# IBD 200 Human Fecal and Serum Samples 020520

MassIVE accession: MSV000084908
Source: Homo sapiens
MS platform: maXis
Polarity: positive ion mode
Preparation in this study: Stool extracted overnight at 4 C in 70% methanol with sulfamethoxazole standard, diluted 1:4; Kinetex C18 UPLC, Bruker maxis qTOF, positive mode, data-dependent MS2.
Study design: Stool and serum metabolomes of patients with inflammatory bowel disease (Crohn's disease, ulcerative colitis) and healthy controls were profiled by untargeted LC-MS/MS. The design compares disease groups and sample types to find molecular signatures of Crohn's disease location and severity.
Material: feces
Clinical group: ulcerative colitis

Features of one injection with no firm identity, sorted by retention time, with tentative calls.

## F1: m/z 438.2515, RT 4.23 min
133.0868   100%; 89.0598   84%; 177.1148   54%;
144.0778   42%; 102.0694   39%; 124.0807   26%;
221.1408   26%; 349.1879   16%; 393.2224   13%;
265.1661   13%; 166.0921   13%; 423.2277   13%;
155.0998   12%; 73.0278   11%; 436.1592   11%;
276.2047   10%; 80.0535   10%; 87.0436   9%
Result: Precursor loses CH3NO to 393.2224. Small ions: 89.0598 C4H9O2+, 87.0436 C4H7O2+, 73.0278 C3H5O2+.

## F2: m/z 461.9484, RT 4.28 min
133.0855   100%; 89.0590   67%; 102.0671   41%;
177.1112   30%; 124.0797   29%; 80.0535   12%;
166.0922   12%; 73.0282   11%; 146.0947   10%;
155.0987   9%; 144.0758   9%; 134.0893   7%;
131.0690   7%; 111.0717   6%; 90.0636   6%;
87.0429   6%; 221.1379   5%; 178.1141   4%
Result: Small ions: 89.0590 C4H9O2+, 87.0429 C4H7O2+, 73.0282 C3H5O2+.

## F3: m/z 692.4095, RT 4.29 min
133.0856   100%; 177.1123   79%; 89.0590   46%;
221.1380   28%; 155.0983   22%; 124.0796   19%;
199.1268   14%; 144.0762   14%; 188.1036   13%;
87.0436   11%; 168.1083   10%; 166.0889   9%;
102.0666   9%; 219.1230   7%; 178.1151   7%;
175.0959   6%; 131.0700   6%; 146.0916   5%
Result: Small ions: 89.0590 C4H9O2+, 87.0436 C4H7O2+.

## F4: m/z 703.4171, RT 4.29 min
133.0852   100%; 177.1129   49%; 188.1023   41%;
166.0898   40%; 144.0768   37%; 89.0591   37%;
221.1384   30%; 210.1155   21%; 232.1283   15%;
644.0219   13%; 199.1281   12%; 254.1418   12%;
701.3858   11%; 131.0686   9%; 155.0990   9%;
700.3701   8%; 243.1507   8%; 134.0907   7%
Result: Small ions: 89.0591 C4H9O2+.

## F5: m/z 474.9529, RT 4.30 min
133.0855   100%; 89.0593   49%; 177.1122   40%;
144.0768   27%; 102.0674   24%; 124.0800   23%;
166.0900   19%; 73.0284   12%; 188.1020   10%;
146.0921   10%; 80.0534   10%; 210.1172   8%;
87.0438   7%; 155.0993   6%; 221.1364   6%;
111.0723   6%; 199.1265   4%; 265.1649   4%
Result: Small ions: 89.0593 C4H9O2+, 87.0438 C4H7O2+, 73.0284 C3H5O2+.

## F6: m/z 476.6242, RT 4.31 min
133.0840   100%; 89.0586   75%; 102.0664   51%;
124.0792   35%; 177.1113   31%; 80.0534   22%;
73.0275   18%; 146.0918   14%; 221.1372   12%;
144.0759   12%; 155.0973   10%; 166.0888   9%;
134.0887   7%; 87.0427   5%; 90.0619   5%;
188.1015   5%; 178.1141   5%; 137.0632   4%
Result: Small ions: 89.0586 C4H9O2+, 87.0427 C4H7O2+, 73.0275 C3H5O2+.

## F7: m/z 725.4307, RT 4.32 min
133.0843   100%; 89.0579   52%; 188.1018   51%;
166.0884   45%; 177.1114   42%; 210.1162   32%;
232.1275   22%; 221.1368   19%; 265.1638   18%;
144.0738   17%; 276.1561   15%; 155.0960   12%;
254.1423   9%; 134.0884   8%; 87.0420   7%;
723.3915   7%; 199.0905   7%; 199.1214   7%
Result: Small ions: 144.0738 C5H10N3O2+, 89.0579 C4H9O2+, 87.0420 C4H7O2+.

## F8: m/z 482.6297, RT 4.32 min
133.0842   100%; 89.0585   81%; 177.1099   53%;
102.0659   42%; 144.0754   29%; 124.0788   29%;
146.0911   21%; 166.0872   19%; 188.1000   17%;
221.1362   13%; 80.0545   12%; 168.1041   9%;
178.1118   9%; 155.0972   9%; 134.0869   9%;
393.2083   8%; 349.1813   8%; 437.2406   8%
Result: Small ions: 89.0585 C4H9O2+.

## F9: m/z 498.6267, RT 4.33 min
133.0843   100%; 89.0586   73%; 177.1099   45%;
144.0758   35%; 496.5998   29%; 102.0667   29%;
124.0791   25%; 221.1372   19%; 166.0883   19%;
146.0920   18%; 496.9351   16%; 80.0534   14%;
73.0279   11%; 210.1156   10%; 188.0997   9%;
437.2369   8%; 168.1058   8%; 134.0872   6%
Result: Small ions: 89.0586 C4H9O2+, 73.0279 C3H5O2+.

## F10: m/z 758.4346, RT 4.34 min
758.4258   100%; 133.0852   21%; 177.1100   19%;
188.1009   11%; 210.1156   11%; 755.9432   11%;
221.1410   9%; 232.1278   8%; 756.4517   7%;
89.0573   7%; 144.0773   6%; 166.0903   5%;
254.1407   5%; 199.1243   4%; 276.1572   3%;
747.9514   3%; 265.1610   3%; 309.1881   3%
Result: Small ions: 89.0573 C4H9O2+.

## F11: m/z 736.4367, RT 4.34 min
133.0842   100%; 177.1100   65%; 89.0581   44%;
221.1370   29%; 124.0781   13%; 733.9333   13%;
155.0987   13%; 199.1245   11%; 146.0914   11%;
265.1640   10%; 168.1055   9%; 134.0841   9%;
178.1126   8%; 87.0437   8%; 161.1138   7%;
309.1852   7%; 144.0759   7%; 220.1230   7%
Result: Small ions: 89.0581 C4H9O2+, 87.0437 C4H7O2+.

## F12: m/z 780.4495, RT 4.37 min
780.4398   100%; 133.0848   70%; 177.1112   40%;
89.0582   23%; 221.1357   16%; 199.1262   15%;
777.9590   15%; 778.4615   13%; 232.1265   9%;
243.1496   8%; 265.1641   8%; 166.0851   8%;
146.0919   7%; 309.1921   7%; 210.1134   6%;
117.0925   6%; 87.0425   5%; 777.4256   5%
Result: Small ions: 89.0582 C4H9O2+, 87.0425 C4H7O2+.

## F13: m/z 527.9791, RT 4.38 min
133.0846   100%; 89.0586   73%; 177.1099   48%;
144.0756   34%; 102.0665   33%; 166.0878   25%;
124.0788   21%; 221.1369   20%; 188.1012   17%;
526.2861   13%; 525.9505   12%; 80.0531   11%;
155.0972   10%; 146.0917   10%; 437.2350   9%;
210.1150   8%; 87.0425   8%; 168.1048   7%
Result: Small ions: 89.0586 C4H9O2+, 87.0425 C4H7O2+.

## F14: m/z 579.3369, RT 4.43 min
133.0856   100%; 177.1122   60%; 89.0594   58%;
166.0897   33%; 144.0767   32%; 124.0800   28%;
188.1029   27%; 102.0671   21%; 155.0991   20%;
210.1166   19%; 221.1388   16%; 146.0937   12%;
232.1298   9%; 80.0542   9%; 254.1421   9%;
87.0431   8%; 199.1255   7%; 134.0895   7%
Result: Small ions: 89.0594 C4H9O2+, 87.0431 C4H7O2+.

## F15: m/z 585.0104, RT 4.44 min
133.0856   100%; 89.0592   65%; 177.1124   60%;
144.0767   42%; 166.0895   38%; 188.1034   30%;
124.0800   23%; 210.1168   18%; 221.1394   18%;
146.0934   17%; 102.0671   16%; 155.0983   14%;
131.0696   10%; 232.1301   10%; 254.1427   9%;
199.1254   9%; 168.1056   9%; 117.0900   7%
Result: Small ions: 89.0592 C4H9O2+.

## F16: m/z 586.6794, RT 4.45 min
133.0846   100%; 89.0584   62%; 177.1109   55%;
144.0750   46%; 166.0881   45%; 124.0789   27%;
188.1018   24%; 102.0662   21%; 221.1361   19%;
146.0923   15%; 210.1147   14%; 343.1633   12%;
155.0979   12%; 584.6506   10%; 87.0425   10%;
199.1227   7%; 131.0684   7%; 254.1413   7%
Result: Small ions: 89.0584 C4H9O2+, 87.0425 C4H7O2+.

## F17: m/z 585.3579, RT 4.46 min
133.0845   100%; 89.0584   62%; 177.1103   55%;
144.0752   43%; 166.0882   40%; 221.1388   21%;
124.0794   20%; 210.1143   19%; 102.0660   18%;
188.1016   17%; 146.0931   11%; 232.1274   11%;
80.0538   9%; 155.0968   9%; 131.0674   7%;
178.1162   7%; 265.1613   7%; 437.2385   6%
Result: Small ions: 89.0584 C4H9O2+.

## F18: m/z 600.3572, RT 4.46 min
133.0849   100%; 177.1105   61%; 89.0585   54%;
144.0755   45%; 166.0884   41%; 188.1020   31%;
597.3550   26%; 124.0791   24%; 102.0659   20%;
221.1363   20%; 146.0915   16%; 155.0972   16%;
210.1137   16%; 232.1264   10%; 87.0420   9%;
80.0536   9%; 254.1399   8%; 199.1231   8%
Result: Small ions: 89.0585 C4H9O2+, 87.0420 C4H7O2+.

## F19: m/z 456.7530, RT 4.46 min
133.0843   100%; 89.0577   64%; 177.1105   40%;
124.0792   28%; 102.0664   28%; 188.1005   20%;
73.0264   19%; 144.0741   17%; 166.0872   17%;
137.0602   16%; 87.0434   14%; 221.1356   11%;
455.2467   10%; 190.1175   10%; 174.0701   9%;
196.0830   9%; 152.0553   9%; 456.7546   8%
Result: Small ions: 144.0741 C5H10N3O2+, 89.0577 C4H9O2+, 87.0434 C4H7O2+, 73.0264 C3H5O2+.

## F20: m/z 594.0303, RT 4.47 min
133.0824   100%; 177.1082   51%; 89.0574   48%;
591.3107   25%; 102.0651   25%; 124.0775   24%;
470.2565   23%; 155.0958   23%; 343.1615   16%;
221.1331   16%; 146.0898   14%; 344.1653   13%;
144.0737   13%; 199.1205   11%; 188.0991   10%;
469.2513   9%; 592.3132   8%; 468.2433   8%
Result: Small ions: 146.0898 C5H12N3O2+, 89.0574 C4H9O2+.

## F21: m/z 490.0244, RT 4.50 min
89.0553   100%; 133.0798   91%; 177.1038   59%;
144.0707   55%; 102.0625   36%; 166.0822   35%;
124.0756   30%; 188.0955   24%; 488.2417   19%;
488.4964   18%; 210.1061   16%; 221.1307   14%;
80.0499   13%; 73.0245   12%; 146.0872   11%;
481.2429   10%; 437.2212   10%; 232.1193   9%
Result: Small ions: 80.0499 C5H6N+.

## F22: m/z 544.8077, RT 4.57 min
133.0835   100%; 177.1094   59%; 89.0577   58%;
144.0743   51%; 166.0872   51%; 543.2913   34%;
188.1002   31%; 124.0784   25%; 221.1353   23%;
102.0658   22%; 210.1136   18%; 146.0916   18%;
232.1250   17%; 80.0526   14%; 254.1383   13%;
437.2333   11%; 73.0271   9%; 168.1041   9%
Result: Small ions: 89.0577 C4H9O2+, 73.0271 C3H5O2+.

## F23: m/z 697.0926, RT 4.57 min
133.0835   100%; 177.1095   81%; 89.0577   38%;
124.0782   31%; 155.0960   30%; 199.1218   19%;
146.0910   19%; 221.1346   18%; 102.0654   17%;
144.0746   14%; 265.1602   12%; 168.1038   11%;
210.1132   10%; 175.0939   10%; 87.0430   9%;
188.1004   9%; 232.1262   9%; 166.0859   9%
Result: Small ions: 89.0577 C4H9O2+, 87.0430 C4H7O2+.

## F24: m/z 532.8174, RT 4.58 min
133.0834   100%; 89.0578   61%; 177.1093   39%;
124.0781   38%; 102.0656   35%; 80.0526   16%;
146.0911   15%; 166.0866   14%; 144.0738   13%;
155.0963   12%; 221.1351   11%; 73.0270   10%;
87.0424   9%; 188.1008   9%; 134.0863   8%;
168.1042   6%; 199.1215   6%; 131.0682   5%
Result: Small ions: 144.0738 C5H10N3O2+, 89.0578 C4H9O2+, 87.0424 C4H7O2+, 73.0270 C3H5O2+.

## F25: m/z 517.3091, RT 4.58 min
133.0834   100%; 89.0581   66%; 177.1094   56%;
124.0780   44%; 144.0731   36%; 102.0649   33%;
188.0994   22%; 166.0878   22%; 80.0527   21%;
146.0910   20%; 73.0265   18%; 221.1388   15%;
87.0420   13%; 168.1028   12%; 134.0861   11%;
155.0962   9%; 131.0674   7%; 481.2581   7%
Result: Small ions: 89.0581 C4H9O2+, 87.0420 C4H7O2+, 73.0265 C3H5O2+.
